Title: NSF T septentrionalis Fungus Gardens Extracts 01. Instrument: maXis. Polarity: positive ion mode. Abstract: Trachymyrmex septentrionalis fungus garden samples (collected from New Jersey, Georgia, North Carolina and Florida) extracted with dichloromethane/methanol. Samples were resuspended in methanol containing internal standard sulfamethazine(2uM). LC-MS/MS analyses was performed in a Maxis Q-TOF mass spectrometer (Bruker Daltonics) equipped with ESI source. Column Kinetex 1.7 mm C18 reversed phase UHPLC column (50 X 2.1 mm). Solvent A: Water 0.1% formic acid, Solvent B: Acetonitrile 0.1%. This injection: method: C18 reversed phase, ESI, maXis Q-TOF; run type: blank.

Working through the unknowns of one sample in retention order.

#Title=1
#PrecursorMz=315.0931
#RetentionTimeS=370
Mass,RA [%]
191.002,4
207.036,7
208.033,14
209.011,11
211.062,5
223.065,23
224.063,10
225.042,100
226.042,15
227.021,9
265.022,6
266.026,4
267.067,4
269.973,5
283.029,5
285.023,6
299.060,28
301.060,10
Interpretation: Likely siloxane background ion.

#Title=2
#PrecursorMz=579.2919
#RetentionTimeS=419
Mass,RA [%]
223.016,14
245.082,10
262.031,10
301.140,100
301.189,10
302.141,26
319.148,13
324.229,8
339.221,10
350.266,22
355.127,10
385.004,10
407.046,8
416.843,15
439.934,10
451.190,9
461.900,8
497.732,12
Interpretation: Ion formula probably C32H44NaO8+. This scan alone may not settle the call.
Assigned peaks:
301.140 = C16H22NaO4+

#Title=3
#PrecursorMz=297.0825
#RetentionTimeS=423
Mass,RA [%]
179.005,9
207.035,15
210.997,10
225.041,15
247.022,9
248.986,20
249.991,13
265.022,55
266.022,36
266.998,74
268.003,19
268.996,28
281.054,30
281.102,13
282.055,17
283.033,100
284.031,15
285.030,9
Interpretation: Likely siloxane background ion. This scan alone may not settle the call.

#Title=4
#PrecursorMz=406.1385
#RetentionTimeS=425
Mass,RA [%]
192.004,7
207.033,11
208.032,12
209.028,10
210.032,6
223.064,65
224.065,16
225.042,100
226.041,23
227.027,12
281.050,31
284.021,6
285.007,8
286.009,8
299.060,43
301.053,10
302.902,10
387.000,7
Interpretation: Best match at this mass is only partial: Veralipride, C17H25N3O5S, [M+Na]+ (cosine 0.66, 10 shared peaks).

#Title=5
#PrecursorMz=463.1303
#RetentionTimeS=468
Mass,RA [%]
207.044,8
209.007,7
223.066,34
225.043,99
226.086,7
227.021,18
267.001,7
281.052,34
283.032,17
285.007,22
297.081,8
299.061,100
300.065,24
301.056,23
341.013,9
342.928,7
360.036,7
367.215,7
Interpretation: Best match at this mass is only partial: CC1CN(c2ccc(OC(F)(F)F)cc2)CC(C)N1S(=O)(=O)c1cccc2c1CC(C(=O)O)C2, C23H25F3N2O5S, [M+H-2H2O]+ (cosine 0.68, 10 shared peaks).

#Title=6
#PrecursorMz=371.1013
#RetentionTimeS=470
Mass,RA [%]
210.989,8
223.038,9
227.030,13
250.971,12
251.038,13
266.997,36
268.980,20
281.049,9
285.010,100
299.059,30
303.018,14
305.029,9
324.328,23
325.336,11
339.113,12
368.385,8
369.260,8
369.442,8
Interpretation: Likely siloxane background ion. This scan alone may not settle the call.

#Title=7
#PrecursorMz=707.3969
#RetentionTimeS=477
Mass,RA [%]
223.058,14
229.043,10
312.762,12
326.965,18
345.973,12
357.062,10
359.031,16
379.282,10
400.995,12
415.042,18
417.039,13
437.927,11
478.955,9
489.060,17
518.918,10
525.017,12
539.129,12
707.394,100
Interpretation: Ion formula probably C36H60NaO12+. Another ion of the same compound would help confirm this.

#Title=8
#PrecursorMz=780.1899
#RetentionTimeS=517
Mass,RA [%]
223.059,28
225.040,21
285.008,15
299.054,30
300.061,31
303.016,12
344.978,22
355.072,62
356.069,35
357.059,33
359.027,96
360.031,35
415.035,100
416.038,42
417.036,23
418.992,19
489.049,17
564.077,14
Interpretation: Likely siloxane background ion. This scan alone may not settle the call.

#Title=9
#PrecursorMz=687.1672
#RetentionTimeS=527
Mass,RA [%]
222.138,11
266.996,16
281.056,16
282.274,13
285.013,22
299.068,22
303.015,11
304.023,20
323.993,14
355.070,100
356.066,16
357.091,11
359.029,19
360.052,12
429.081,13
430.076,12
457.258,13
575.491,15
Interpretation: Ion formula probably C34H32NaO14+. This scan alone may not settle the call.

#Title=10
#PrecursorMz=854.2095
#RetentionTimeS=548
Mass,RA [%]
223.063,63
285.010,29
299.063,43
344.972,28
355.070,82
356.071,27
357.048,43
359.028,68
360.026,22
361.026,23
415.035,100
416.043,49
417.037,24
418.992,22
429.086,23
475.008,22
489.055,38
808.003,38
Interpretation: Likely siloxane background ion.

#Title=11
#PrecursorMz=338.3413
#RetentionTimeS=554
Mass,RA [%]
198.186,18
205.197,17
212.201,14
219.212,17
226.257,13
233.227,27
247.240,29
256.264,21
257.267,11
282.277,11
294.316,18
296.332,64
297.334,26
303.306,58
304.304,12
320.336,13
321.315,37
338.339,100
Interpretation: Mass differences fit NH3 to 321.315, C2H2O to 296.332.

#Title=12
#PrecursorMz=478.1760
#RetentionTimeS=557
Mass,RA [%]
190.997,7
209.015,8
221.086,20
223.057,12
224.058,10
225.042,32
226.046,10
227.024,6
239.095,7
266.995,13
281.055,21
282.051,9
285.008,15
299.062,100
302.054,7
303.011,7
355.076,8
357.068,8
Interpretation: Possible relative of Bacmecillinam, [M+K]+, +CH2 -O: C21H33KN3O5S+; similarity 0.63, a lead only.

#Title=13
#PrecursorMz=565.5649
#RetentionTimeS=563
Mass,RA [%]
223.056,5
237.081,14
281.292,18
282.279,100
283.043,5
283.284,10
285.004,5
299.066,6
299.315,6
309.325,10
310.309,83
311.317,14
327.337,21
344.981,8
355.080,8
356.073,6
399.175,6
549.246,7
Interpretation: Likely N-[2-(hexadecanoylamino)ethyl]octadecanamide, CCCCCCCCCCCCCCCCCC(=O)NCCNC(=O)CCCCCCCCCCCCCCC or a close isomer (C36H72N2O2, [M+H]+). This scan alone may not settle the call.
Assigned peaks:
327.337 = C20H43N2O+
310.309 = C20H40NO+
309.325 = C20H41N2+
282.279 = C18H36NO+
Candidates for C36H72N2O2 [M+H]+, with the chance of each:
N-[2-(hexadecanoylamino)ethyl]octadecanamide, CCCCCCCCCCCCCCCCCC(=O)NCCNC(=O)CCCCCCCCCCCCCCC (72%)
something else (28%)

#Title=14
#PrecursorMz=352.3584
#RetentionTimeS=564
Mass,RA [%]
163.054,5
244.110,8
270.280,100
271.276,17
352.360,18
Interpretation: C23H46NO+; most likely C23H45NO as [M+H]+. No structure assigned. This scan alone may not settle the call.
Assigned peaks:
352.360 = C23H46NO+ (precursor)
270.280 = C17H36NO+
Candidates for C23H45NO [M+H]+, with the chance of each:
N-cyclohexylheptadecanamide, CCCCCCCCCCCCCCCCC(=O)NC1CCCCC1 (20%)
CCCCCCCCCCCCCCCC(=O)N(C)C1CCCCC1 (in silico) (3%)
something else (77%)

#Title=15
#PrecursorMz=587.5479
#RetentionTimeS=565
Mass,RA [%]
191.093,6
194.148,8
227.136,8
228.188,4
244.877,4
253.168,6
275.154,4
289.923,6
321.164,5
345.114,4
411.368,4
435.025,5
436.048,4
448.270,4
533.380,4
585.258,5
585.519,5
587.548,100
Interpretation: The ion is C36H72N2NaO2+. Another ion of the same compound would help confirm this.

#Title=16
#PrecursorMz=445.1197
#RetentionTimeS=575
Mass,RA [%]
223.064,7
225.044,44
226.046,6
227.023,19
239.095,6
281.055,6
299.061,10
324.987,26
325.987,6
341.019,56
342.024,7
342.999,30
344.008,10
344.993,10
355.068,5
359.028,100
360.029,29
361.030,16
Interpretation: Likely siloxane background ion.

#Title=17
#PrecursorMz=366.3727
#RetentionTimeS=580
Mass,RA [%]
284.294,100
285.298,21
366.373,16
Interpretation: [M+H]+ of C24H47NO; a weak lead is N-cyclohexyloctadecanamide, CCCCCCCCCCCCCCCCCC(=O)NC1CCCCC1 or something close to it.
Assigned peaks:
366.373 = C24H48NO+ (precursor)
284.294 = C18H38NO+
Candidates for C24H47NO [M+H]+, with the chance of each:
N-cyclohexyloctadecanamide, CCCCCCCCCCCCCCCCCC(=O)NC1CCCCC1 (66%)
something else (34%)

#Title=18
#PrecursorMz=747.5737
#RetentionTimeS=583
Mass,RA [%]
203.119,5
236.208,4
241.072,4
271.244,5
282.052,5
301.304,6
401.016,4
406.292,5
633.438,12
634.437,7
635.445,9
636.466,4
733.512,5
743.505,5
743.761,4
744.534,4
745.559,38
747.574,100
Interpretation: Ion formula probably C43H80NaO8+. Another ion of the same compound would help confirm this.

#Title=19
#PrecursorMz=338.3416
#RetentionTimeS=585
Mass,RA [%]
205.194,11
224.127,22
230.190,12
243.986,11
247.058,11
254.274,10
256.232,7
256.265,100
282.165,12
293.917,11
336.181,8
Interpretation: The ion is C22H44NO+. This scan alone may not settle the call.

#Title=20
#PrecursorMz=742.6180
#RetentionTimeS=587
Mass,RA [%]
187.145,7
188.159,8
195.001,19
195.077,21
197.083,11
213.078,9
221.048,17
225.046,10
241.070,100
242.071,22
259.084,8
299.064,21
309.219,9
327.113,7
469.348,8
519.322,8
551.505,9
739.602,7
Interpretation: Ion formula probably C43H84NO8+.
Assigned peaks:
551.505 = C35H67O4+
241.070 = C11H13O6+
197.083 = C13H11NO+•

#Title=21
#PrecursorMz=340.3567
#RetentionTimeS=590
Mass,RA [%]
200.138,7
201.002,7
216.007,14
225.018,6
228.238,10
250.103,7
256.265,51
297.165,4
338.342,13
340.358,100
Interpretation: The ion is C22H46NO+. This scan alone may not settle the call.

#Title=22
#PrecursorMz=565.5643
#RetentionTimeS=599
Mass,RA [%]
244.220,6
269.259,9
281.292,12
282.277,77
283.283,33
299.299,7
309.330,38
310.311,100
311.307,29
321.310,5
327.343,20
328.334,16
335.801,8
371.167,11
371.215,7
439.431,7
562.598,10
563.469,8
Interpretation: Ion formula probably C36H73N2O2+. This spectrum alone may not be enough to confirm it.

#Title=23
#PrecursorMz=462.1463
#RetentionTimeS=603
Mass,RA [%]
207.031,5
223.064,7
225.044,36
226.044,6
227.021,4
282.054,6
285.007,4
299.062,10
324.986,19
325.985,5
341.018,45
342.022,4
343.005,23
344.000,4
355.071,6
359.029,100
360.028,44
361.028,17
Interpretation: Likely siloxane background ion.

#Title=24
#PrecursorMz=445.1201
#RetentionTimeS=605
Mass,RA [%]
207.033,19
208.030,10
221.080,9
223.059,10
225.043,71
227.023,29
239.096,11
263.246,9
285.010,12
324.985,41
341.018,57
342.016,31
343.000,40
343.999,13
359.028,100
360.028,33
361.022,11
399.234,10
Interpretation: Likely siloxane background ion.

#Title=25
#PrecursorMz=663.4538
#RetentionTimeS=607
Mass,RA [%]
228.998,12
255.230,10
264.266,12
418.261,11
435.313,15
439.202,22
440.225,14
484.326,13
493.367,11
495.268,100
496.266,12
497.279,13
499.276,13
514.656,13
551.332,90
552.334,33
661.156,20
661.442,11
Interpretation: [M+H]+ of C42H63O4P; a weak lead is Tris(2,4-di-tert-butylphenyl)phosphate, CC(C)(C)c1ccc(OP(=O)(Oc2ccc(C(C)(C)C)cc2C(C)(C)C)Oc2ccc(C(C)(C)C)cc2C(C)(C)C)c(C(C)(C)C)c1 or something close to it.
